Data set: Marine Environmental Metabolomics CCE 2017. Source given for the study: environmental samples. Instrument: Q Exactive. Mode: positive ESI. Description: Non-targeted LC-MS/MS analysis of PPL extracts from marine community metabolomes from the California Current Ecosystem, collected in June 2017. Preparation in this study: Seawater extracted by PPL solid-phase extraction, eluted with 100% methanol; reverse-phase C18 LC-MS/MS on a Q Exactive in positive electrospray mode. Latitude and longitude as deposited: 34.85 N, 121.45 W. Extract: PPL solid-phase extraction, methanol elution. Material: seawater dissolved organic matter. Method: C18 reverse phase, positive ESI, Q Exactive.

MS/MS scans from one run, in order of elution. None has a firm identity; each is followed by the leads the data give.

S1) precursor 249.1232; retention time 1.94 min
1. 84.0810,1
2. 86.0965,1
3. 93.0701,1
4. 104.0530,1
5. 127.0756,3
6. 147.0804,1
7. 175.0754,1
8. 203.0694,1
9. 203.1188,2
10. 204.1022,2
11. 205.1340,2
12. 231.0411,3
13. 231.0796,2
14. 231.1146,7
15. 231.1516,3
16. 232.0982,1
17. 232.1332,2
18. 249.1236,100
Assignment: Small ions: 127.0756 C7H11O2+, 93.0701 C7H9+, 86.0965 C5H12N+, 84.0810 C5H10N+.

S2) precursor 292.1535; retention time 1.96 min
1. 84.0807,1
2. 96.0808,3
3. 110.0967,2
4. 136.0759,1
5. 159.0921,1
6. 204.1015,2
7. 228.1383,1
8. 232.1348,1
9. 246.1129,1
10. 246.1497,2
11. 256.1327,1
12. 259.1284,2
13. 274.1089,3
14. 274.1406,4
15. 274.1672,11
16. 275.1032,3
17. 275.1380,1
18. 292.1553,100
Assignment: Reads as metal adduct ion.

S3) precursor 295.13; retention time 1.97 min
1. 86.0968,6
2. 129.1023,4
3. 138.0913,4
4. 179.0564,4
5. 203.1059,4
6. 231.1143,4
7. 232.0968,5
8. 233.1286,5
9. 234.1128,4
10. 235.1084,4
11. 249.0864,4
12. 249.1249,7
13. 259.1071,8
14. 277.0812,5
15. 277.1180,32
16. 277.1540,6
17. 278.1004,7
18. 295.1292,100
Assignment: Small ions: 138.0913 C8H12NO+, 129.1023 C6H13N2O+, 86.0968 C5H12N+.

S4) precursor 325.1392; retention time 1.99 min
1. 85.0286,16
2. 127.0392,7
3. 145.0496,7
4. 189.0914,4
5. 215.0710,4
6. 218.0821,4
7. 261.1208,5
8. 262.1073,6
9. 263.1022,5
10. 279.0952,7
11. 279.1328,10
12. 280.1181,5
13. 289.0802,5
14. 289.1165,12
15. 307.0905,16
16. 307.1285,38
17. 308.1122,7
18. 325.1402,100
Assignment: Small ions: 127.0392 C6H7O3+, 85.0286 C4H5O2+.

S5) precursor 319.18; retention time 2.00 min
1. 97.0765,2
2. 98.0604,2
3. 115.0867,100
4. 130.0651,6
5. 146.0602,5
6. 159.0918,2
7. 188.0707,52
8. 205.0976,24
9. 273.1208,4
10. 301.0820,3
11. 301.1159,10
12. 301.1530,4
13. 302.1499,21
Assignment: Small ions: 130.0651 C9H8N+, 115.0867 C5H11N2O+.

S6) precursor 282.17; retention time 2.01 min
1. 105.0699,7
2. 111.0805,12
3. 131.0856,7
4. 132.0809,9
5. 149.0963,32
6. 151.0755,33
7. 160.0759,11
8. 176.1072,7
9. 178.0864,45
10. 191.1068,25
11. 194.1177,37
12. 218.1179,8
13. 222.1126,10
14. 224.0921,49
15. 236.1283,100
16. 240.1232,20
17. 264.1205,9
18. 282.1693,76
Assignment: Small ions: 149.0963 C10H13O+, 132.0809 C9H10N+, 131.0856 C10H11+, 111.0805 C7H11O+, 105.0699 C8H9+.

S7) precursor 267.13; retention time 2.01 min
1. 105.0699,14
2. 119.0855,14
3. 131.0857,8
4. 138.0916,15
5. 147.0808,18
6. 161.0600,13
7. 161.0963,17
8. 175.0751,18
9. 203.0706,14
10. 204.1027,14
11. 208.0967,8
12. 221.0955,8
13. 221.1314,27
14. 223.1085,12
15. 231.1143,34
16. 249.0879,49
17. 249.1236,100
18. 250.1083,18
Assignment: Likely calcium adduct ion: CaC10H27O3S+.

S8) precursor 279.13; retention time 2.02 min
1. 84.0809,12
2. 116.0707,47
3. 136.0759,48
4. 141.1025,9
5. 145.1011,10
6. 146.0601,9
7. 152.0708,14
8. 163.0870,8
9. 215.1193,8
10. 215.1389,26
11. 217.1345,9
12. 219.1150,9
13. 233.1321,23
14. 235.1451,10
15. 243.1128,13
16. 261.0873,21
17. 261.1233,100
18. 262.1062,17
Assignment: Small ions: 152.0708 C8H10NO2+, 141.1025 C7H13N2O+, 136.0759 C8H10NO+, 116.0707 C5H10NO2+, 84.0809 C5H10N+.
